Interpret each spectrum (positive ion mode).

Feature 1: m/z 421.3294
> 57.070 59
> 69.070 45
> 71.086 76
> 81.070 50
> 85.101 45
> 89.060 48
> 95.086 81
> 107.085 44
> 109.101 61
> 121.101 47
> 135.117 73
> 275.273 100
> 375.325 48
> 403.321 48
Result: Tentative composition C24H46NaO4+. This ion alone may not settle the call. tR 8.5 min.
Peak formulas, by exact mass: 275.273 = C20H35+; 135.117 = C10H15+; 109.101 = C8H13+; 107.085 = C8H11+; 95.086 = C7H11+; 85.101 = C6H13+; 81.070 = C6H9+; 71.086 = C5H11+; 69.070 = C5H9+; 57.070 = C4H9+

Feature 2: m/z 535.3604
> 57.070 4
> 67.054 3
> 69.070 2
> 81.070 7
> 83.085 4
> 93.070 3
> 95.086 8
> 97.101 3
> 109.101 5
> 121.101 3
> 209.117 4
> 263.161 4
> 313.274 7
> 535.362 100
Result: Fragments with one fitting formula: 109.101 C8H13+, 97.101 C7H13+, 95.086 C7H11+, 93.070 C7H9+, 83.085 C6H11+, 81.070 C6H9+, 69.070 C5H9+, 67.054 C5H7+, 57.070 C4H9+. Candidate ion formulas, none certain: C29H52NaO7+ (score 0.30, explains 100%). tR 8.5 min.

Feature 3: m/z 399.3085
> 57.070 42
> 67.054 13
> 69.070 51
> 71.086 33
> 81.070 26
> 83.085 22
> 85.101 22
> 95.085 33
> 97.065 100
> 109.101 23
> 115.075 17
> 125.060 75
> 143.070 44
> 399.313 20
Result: Tentative composition C23H43O5+. tR 8.5 min.
Peak formulas, by exact mass: 399.313 = C23H43O5+ (precursor); 143.070 = C7H11O3+; 125.060 = C7H9O2+; 115.075 = C6H11O2+; 109.101 = C8H13+; 97.065 = C6H9O+; 95.085 = C7H11+; 85.101 = C6H13+; 83.085 = C6H11+; 81.070 = C6H9+; 71.086 = C5H11+; 69.070 = C5H9+; 67.054 = C5H7+; 57.070 = C4H9+

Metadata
Source given for the study: built environment
MS platform: Q Exactive
This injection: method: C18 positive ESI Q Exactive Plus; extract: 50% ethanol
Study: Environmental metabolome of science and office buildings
